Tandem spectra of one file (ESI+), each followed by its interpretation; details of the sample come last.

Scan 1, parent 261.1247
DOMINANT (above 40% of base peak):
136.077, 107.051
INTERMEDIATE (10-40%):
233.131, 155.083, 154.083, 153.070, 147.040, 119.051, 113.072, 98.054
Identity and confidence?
Tentatively cyclo(tyrosyl-prolyl), O=C1NC(Cc2ccc(O)cc2)C(=O)N2CCCC12 or a related isomer (C14H16N2O3, [M+H]+). Retention time: 1.4 min.
Peak assignments: 155.083 C7H11N2O2+; 153.070 C12H9+; 136.077 C8H10NO+; 113.072 C5H9N2O+
Ranked candidates for C14H16N2O3 [M+H]+: cyclo(tyrosyl-prolyl), O=C1NC(Cc2ccc(O)cc2)C(=O)N2CCCC12: 0.56; something else: 0.44

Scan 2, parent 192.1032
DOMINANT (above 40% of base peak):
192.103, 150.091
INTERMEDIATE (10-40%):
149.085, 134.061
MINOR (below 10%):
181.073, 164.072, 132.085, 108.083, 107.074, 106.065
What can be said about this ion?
The ion is C11H14NO2+. This scan alone may not settle the call. Retention time: 2.4 min.
Peak assignments: 192.103 precursor; 164.072 C9H10NO2+ (C2H4 lost); 150.091 C9H12NO+ (C2H2O lost); 134.061 C8H8NO+ (C3H6O lost); 106.065 C7H8N+ (C4H6O2 lost)

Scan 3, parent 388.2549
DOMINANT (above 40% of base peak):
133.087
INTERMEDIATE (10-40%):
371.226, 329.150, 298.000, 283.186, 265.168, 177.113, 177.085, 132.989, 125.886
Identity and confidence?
Tentative composition C16H38NO9+. Retention time: 2.7 min.
Peak assignments: 371.226 C16H35O9+ (NH3 lost); 177.113 C8H17O4+

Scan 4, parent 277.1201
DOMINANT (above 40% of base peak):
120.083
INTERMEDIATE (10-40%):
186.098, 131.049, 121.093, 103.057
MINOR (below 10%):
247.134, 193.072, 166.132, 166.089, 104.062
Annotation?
Tentative composition C14H17N2O4+. This scan alone may not settle the call. Much of the strong signal is not assigned to this ion. Retention time: 2.8 min.

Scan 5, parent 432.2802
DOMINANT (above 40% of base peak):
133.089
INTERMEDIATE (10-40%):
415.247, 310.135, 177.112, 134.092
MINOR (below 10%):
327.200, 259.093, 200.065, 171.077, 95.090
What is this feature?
Tentative composition C18H42NO10+. This spectrum alone may not be enough to confirm it. Retention time: 2.9 min.
Peak assignments: 327.200 C14H31O8+; 177.112 C8H17O4+

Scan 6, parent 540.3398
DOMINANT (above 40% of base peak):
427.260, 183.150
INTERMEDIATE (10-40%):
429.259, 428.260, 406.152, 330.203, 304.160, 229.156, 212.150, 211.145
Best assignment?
Tentative composition C26H46N5O7+. Retention time: 3.0 min.
Peak assignments: 429.259 C21H37N2O7+; 427.260 C25H35N2O4+; 330.203 C15H28N3O5+; 304.160 C11H22N5O5+; 229.156 C11H21N2O3+; 212.150 C9H18N5O+; 211.145 C11H19N2O2+; 183.150 C10H19N2O+
Ranked candidates for C26H45N5O7 [M+H]+: CCC(C)C(N)C(=O)N1CCCC1C(=O)N1CCCC1C(=O)NC(CC(C)C)C(=O)NC(C(=O)O)C(C)O: 0.18; something else: 0.82

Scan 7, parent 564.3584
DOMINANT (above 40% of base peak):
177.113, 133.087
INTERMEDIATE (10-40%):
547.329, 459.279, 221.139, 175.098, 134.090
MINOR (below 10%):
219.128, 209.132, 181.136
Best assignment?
[M+NH4]+ of C24H50O13, probably dodecaethylene glycol, OCCOCCOCCOCCOCCOCCOCCOCCOCCOCCOCCOCCO. Retention time: 3.2 min.
Peak assignments: 547.329 C24H51O13+ (NH3 lost); 459.279 C20H43O11+ (piece *OCCOCCOCCOCCOCCOCCOCCOCCOCCOCCO); 221.139 C10H21O5+ (piece *CCOCCOCCOCCOCCO); 209.132 C16H17+; 177.113 C8H17O4+ (piece *CCOCCOCCOCCO); 175.098 C8H15O4+; 133.087 C6H13O3+ (piece *CCOCCOCCO)
Ranked candidates for C24H50O13 [M+NH4]+: dodecaethylene glycol, OCCOCCOCCOCCOCCOCCOCCOCCOCCOCCOCCOCCO: 0.75; something else: 0.25

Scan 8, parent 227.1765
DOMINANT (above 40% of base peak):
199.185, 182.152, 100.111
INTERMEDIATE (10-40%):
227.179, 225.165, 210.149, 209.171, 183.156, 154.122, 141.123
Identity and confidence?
Tentatively 1,8-diazacyclotetradecane-2,7-dione, O=C1CCCCC(=O)NCCCCCCN1 (C12H22N2O2, [M+H]+). This scan alone may not settle the call. Retention time: 3.2 min.
Peak assignments: 210.149 C12H20NO2+ (NH3 lost); 182.152 C11H20NO+ (CH3NO lost); 154.122 C9H16NO+ (C3H7NO lost); 100.111 C6H14N+
Ranked candidates for C12H22N2O2 [M+H]+: 1,8-diazacyclotetradecane-2,7-dione, O=C1CCCCC(=O)NCCCCCCN1: 0.53; something else: 0.47

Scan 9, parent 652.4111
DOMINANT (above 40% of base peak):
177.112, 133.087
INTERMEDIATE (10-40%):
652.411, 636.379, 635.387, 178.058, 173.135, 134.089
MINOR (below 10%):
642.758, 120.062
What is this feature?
[M+NH4]+ of C28H58O15, probably HO-PEG14-OH, OCCOCCOCCOCCOCCOCCOCCOCCOCCOCCOCCOCCOCCOCCO. Likely class: Organooxygen compounds. Retention time: 3.3 min.
Peak assignments: 652.411 precursor; 636.379 C27H58NO15+ (CH4 lost); 635.387 C28H59O15+ (NH3 lost); 177.112 C8H17O4+ (piece *CCOCCOCCOCCO); 133.087 C6H13O3+ (piece *CCOCCOCCO)
Ranked candidates for C28H58O15 [M+NH4]+: HO-PEG14-OH, OCCOCCOCCOCCOCCOCCOCCOCCOCCOCCOCCOCCOCCOCCO: 0.85; something else: 0.15

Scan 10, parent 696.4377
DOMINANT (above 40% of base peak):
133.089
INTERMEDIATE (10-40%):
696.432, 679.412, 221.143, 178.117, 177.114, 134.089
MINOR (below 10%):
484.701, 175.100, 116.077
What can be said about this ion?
Tentative composition C30H66NO16+. Likely class: Organooxygen compounds. Retention time: 3.4 min.
Peak assignments: 696.432 precursor; 679.412 C30H63O16+ (NH3 lost)

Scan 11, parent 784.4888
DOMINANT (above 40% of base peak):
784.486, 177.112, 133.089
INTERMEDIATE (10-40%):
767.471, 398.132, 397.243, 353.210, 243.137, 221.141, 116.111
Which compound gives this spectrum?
Tentative composition C34H74NO18+. Retention time: 3.5 min.
Peak assignments: 784.486 precursor; 398.132 C14H24NO12+; 397.243 C18H37O9+; 353.210 C23H29O3+; 243.137 C16H19O2+; 177.112 C8H17O4+

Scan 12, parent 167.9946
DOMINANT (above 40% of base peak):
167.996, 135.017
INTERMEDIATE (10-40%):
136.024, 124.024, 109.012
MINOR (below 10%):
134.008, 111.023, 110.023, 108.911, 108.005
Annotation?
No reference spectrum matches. Ranked ion formulas (unconfirmed): C3H6NO5S+ (60% of fragment height). Retention time: 3.8 min.

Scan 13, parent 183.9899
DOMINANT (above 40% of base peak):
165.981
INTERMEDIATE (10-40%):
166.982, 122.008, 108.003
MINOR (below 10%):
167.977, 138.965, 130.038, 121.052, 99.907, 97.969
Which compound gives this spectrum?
Tentative composition C7H6NOS2+. This spectrum alone may not be enough to confirm it. Retention time: 3.9 min.

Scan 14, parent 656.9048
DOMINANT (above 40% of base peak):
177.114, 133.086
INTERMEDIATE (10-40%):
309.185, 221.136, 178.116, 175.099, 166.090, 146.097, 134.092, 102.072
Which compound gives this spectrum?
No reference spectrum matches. No confident formula. By mass alone: 146.097 C10H12N+. Retention time: 3.9 min.

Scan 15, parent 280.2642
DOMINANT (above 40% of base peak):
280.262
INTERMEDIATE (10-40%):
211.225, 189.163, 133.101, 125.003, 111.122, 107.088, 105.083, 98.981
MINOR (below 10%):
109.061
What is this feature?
Tentative composition C18H34NO+. This scan alone may not settle the call. Retention time: 4.1 min.

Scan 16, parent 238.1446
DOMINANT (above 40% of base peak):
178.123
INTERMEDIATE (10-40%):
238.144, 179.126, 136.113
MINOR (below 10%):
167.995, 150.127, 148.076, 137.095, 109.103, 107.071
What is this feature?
Likely formula C13H19NO3 ([M+H]+, ion C13H20NO3+). Retention time: 4.7 min.
Peak assignments: 238.144 precursor; 178.123 C11H16NO+ (C2H4O2 lost); 150.127 C10H16N+ (C3H4O3 lost); 148.076 C9H10NO+ (C4H10O2 lost); 137.095 C9H13O+; 136.113 C9H14N+; 107.071 C4H11O3+

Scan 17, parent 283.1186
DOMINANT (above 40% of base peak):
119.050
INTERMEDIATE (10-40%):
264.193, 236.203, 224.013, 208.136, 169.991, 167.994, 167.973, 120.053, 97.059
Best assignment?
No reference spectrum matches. No confident formula. Retention time: 4.7 min.

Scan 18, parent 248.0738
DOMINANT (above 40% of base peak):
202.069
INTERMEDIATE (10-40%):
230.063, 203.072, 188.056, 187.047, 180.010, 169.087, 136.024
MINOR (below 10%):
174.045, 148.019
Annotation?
Tentative composition C13H14NO2S+. Retention time: 4.8 min.
Peak assignments: 230.063 C13H12NOS+ (H2O lost); 202.069 C12H12NS+ (CH2O2 lost); 180.010 C8H6NO2S+ (C5H8 lost)
Ranked candidates for C13H13NO2S [M+H]+: 2-(4-methylquinolin-2-yl)sulfanylpropanoic acid, Cc1cc(SC(C)C(=O)O)nc2ccccc12: 0.15; something else: 0.85

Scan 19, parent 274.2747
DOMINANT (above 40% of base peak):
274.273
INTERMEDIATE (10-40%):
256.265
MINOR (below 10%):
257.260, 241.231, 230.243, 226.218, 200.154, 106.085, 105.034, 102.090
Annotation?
Likely formula C16H35NO2 ([M+H]+, ion C16H36NO2+). This scan alone may not settle the call. Retention time: 4.9 min.
Peak assignments: 274.273 precursor; 256.265 C16H34NO+ (H2O lost); 226.218 C14H28NO+ (C2H8O lost); 106.085 C4H12NO2+
Ranked candidates for C16H35NO2 [M+H]+: Lauryldiethanolamine, CCCCCCCCCCCCN(CCO)CCO: 0.24; something else: 0.76

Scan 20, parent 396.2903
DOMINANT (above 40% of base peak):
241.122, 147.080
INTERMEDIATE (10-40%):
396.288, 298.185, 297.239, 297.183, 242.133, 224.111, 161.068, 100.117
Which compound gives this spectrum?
Tentative composition C26H38NO2+. Retention time: 5.1 min.
Peak assignments: 396.288 precursor; 297.183 C20H25O2+ (C6H13N lost); 241.122 C16H17O2+; 147.080 C10H11O+

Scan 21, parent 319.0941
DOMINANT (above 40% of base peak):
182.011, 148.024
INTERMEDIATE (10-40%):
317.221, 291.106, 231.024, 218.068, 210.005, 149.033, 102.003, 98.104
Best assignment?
Tentative composition C18H16NaO4+. This ion alone may not settle the call. Much of the strong signal is not assigned to this ion. Retention time: 5.2 min.

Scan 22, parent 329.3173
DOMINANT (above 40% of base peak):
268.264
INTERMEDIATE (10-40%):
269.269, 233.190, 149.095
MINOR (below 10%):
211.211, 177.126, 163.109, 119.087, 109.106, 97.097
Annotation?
Likely formula C19H40N2O2 ([M+H]+, ion C19H41N2O2+). This scan alone may not settle the call. Retention time: 5.6 min.
Peak assignments: 268.264 C17H34NO+ (C2H7NO lost); 149.095 C10H13O+
Ranked candidates for C19H40N2O2 [M+H]+: N,N-dimethyl-3-(tetradecanoylamino)propan-1-amine oxide, CCCCCCCCCCCCCC(=O)NCCC[N+](C)(C)[O-]: 0.38; something else: 0.62

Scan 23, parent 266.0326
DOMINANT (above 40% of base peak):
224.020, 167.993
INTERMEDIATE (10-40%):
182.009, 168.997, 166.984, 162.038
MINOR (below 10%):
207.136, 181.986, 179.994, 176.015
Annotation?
Tentatively 3-(1,3-Benzothiazol-2-ylthio)pentane-2,4-dione, CC(=O)C(Sc1nc2ccccc2s1)C(C)=O (C12H11NO2S2, [M+H]+). This scan alone may not settle the call. Retention time: 5.7 min.
Peak assignments: 224.020 C10H10NOS2+ (C2H2O lost); 182.009 C8H8NS2+ (C4H4O2 lost); 179.994 C8H6NS2+ (C4H6O2 lost); 167.993 C7H6NS2+ (C5H6O2 lost); 162.038 C9H8NS+
Ranked candidates for C12H11NO2S2 [M+H]+: 3-(1,3-Benzothiazol-2-ylthio)pentane-2,4-dione, CC(=O)C(Sc1nc2ccccc2s1)C(C)=O: 0.60; something else: 0.40

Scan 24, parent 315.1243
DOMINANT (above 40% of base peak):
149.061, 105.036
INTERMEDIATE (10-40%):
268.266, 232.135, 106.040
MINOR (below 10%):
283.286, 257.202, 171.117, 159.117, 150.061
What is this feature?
Tentative composition C18H19O5+. This scan alone may not settle the call. Much of the strong signal is not assigned to this ion. Retention time: 5.7 min.

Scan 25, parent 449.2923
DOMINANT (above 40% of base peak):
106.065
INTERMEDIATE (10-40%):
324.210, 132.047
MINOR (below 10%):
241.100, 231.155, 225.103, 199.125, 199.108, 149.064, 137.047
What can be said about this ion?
[M+H]+ of C27H36N4O2, probably O=C(Nc1ccc(Cc2ccc(NC(=O)NC3CCCCC3)cc2)cc1)NC1CCCCC1. Retention time: 5.7 min.
Peak assignments: 324.210 C20H26N3O+ (piece *Nc1ccc(Cc2ccc(NC(=O)NC3CCCCC3)cc2)cc1); 241.100 C19H13+; 225.103 C14H13N2O+; 137.047 C5H5N4O+; 106.065 C7H8N+
Ranked candidates for C27H36N4O2 [M+H]+: O=C(Nc1ccc(Cc2ccc(NC(=O)NC3CCCCC3)cc2)cc1)NC1CCCCC1: 0.73; something else: 0.27

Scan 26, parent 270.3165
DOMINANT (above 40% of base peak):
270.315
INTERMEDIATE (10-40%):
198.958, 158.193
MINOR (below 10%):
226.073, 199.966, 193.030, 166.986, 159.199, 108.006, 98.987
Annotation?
The ion is C18H40N+. This scan alone may not settle the call. Retention time: 5.8 min.

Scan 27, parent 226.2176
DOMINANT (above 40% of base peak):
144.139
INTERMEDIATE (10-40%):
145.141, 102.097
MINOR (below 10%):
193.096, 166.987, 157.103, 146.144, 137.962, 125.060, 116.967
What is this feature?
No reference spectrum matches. Ranked ion formulas (unconfirmed): C14H28NO+ (32% of fragment height). By mass alone: 144.139 C8H18NO+. Retention time: 5.8 min.

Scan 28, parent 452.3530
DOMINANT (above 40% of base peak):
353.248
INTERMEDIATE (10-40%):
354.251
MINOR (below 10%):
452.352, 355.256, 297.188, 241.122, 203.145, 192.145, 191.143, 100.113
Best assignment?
Tentative composition C30H46NO2+. Retention time: 5.8 min.
Peak assignments: 452.352 precursor; 353.248 C24H33O2+ (C6H13N lost); 191.143 C13H19O+

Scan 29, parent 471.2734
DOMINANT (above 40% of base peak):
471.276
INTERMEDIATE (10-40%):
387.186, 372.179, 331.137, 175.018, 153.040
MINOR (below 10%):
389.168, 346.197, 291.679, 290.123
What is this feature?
Tentative composition C21H44O9P+. This scan alone may not settle the call. Retention time: 5.8 min.

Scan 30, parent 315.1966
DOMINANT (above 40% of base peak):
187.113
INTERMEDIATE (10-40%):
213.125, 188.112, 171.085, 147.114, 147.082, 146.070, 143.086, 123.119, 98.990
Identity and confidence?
Tentatively CC(C)c1ccc2c(c1)C(=O)CC1C(C)(C(=O)O)CCCC21C or a related isomer (C20H26O3, [M+H]+). Retention time: 5.9 min.

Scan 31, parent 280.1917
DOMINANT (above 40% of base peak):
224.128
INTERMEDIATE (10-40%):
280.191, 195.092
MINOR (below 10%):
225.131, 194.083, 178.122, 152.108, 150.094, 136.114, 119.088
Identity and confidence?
Tentative composition C16H26NO3+. This scan alone may not settle the call. Retention time: 6.0 min.
Peak assignments: 280.191 precursor; 224.128 C12H18NO3+ (C4H8 lost); 178.122 C11H16NO+; 152.108 C9H14NO+
Ranked candidates for C16H25NO3 [M+H]+: Axomadol, COc1cccc(C2(O)CC(O)CCC2CN(C)C)c1: 0.11; something else: 0.89

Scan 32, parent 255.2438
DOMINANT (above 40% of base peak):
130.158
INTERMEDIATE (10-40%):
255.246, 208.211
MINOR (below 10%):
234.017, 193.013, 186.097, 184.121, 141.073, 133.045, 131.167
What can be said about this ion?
Likely formula C15H30N2O ([M+H]+, ion C15H31N2O+). This scan alone may not settle the call. Retention time: 6.1 min.
Peak assignments: 255.246 precursor; 130.158 C8H20N+
Ranked candidates for C15H30N2O [M+H]+: 1,1-dibutyl-3-cyclohexylurea, CCCCN(CCCC)C(=O)NC1CCCCC1: 0.10; 3-cyclohexyl-1,1-bis(2-methylpropyl)urea, CC(C)CN(CC(C)C)C(=O)NC1CCCCC1: 0.04; something else: 0.86

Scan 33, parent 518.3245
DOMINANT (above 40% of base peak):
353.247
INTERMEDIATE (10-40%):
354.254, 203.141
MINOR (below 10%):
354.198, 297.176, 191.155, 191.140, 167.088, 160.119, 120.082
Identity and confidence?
A weak lead: LPC 16:0, C24H50NO7P, [M+Na]+. This scan alone may not settle the call. Retention time: 6.1 min.
Peak assignments: 191.140 C11H20NaO+; 120.082 C8H10N+

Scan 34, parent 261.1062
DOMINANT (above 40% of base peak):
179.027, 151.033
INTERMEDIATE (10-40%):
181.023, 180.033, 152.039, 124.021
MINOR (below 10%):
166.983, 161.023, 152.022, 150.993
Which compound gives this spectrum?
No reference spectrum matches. Ranked ion formulas (unconfirmed): C14H17N2OS+ (43% of fragment height). Retention time: 6.1 min.

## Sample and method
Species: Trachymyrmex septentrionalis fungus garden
Acquired on: maXis
Preparation in this study: Fungus gardens extracted with dichloromethane:methanol 2:1; UltiMate 3000 UPLC, Kinetex C18 1.7 um 50x2.1 mm column, maXis Q-TOF, ESI positive.
Extract: dichloromethane-methanol 2:1
Method: reverse phase C18, ESI positive, maXis Q-TOF
Material: fungus garden
Latitude and longitude as deposited: 34.68 N, 78.60 W
Project: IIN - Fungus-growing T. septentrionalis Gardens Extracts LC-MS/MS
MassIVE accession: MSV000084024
